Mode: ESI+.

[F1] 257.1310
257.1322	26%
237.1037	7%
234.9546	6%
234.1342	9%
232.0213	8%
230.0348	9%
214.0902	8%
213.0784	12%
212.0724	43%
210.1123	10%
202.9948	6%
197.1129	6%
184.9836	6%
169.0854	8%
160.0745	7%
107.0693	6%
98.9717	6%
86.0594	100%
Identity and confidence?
Mass differences fit C2H7N to 212.0724. By mass alone: 86.0594 C4H8NO+. Tentative formulas, best first: C12H21N2O2S+ 0.09. Retention 0.8 min.

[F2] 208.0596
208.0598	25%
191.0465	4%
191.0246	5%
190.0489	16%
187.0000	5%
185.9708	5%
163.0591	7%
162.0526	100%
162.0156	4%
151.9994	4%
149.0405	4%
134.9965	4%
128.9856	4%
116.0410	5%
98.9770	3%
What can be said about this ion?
Composition C10H10NO4+; not identified further. A better scan would help confirm this. Retention 1.5 min.

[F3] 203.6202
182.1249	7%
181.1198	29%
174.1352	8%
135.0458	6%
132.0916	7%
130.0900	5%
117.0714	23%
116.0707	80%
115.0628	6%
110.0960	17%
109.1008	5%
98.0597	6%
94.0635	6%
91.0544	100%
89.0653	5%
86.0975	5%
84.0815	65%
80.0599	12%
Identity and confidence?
Unassigned. Retention 2.0 min.

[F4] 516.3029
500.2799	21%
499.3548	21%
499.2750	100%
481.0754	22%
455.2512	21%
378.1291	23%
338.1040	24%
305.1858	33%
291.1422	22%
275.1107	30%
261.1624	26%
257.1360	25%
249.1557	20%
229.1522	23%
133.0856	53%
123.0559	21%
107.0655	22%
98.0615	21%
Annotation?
Tentative composition C22H46NO12+. A better scan would help confirm this. Retention 2.5 min.

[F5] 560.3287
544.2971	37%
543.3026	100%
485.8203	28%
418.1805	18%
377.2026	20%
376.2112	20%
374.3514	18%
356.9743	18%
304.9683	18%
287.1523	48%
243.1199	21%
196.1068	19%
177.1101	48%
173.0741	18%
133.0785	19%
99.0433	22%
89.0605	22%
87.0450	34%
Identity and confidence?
Composition C24H50NO13+; not identified further. A better scan would help confirm this. Retention 2.5 min.

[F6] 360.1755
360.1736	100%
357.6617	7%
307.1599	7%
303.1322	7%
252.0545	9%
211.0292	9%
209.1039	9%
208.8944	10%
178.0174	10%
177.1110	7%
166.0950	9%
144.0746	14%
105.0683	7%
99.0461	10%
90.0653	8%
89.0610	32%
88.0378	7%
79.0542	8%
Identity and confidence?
By mass alone: 79.0542 C6H7+. Retention 2.6 min.

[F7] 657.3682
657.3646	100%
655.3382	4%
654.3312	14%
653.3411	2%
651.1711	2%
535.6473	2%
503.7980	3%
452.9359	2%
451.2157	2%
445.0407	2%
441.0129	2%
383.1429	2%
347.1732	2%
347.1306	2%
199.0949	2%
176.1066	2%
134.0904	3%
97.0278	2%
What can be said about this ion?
Tentative composition C28H58NaO15+. This ion alone may not settle the call. Retention 2.6 min.

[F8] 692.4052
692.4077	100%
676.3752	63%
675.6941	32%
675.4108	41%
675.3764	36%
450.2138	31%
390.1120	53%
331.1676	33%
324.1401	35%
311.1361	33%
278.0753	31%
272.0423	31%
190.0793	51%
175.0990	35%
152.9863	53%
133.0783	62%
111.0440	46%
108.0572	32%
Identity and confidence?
Composition C30H62NO16+; not identified further. A better scan would help confirm this. Retention 2.6 min.

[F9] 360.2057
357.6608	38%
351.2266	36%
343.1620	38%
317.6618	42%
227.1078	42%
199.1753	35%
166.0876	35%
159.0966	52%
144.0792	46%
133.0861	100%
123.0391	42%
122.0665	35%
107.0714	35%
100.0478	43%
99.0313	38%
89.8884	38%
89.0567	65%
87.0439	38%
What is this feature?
By mass alone: 133.0861 C6H13O3+, 87.0439 C4H7O2+. Retention 2.6 min.

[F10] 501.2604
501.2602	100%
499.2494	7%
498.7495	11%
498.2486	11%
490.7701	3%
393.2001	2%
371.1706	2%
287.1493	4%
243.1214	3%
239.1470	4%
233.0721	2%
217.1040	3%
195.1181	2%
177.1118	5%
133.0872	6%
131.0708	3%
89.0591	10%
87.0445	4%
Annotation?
By mass alone: 131.0708 C6H11O3+, 89.0591 C4H9O2+, 87.0445 C4H7O2+. Retention 2.6 min.

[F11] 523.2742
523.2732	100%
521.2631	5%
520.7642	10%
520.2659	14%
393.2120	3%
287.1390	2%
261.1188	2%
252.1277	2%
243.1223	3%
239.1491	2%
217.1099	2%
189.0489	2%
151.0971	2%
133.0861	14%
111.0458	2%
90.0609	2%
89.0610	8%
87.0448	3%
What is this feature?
By mass alone: 133.0861 C6H13O3+, 87.0448 C4H7O2+. Retention 2.6 min.

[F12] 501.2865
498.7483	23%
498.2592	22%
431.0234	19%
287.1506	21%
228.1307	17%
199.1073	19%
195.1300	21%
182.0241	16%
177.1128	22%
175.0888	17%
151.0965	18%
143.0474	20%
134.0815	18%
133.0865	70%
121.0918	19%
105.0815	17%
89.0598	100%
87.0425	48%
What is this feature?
Tentative composition C22H45O12+. A better scan would help confirm this. Retention 2.6 min.

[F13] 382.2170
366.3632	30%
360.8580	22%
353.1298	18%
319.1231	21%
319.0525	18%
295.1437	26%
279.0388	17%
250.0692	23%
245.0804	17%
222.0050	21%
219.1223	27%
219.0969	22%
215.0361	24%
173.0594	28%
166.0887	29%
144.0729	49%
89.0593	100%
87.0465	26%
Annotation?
By mass alone: 89.0593 C4H9O2+. Retention 2.7 min.

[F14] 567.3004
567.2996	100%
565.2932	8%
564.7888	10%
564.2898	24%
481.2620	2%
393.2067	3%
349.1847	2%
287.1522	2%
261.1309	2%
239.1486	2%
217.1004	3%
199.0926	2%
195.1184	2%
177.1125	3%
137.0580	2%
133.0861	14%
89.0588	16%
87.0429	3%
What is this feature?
Tentative composition C24H48NaO13+. This ion alone may not settle the call. Retention 2.7 min.

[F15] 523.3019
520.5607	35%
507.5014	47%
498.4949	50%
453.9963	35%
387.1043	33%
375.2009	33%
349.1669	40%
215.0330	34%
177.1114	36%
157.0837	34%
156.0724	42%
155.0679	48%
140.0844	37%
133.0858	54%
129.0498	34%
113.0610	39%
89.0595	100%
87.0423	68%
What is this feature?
Tentative composition C30H44NaO6+. Retention 2.7 min.

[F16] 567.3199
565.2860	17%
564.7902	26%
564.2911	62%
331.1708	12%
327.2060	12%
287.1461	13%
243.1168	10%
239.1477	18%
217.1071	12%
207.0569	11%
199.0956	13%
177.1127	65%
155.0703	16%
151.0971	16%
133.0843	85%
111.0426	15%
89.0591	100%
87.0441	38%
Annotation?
By mass alone: 155.0703 C8H11O3+, 89.0591 C4H9O2+, 87.0441 C4H7O2+. Retention 2.7 min.

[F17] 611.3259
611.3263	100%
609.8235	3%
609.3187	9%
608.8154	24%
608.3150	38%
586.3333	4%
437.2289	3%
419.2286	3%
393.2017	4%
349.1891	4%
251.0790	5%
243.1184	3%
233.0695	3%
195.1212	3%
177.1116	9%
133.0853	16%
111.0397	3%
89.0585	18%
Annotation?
By mass alone: 89.0585 C4H9O2+. Retention 2.7 min.

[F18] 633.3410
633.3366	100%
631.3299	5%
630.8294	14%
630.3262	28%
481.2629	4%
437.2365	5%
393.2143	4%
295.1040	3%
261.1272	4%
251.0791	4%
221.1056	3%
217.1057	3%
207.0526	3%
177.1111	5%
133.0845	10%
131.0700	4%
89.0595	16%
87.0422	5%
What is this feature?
By mass alone: 131.0700 C6H11O3+, 89.0595 C4H9O2+. Retention 2.7 min.

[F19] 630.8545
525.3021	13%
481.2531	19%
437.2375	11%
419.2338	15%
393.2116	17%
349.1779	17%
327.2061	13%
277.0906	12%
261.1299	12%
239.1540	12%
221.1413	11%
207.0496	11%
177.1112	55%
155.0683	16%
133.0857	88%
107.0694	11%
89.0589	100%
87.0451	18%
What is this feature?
By mass alone: 133.0857 C6H13O3+, 107.0694 C4H11O3+, 89.0589 C4H9O2+. Retention 2.7 min.

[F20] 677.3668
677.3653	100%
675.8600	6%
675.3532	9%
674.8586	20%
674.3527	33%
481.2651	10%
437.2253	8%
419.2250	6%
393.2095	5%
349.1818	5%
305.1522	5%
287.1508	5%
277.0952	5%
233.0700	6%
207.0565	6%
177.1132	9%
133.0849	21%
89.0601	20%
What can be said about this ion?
By mass alone: 89.0601 C4H9O2+. Retention 2.7 min.

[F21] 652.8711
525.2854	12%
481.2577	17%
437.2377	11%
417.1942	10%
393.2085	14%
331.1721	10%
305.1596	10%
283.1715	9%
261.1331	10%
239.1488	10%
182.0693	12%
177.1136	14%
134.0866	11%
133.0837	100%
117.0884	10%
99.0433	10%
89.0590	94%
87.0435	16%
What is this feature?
By mass alone: 89.0590 C4H9O2+, 87.0435 C4H7O2+. Retention 2.7 min.

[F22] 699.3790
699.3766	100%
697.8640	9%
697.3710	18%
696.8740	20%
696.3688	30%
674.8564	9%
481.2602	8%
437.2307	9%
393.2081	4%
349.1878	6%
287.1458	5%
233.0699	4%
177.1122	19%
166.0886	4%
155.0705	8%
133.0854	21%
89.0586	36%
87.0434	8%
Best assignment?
By mass alone: 155.0705 C8H11O3+, 89.0586 C4H9O2+, 87.0434 C4H7O2+. Retention 2.7 min.

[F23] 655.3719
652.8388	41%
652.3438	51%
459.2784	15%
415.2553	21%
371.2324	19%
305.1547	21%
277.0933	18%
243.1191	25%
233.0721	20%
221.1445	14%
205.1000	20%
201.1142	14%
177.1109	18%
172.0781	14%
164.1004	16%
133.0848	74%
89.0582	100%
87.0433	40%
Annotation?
By mass alone: 87.0433 C4H7O2+. Retention 2.7 min.

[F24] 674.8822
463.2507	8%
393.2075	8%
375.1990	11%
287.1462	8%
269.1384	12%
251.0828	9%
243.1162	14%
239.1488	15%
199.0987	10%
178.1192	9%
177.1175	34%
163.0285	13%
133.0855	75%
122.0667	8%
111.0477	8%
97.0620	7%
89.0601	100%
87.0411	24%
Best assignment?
By mass alone: 89.0601 C4H9O2+. Retention 2.7 min.

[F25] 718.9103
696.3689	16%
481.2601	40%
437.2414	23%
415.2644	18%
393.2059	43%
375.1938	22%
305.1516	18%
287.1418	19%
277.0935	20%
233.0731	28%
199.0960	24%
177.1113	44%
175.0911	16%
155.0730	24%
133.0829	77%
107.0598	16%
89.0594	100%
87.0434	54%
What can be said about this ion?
By mass alone: 107.0598 C6H7N2+, 89.0594 C4H9O2+, 87.0434 C4H7O2+. Retention 2.8 min.

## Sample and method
Species: Homo sapiens
Mass spectrometer: maXis
Study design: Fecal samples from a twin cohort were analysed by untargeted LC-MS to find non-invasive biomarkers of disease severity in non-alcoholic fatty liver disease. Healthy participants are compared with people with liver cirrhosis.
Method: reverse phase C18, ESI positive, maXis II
Extract: methanol-water (1:1)
Clinical group: liver cirrhosis
Material: feces
Study: twin study
Keywords: fecal, NAFLD, twins
MassIVE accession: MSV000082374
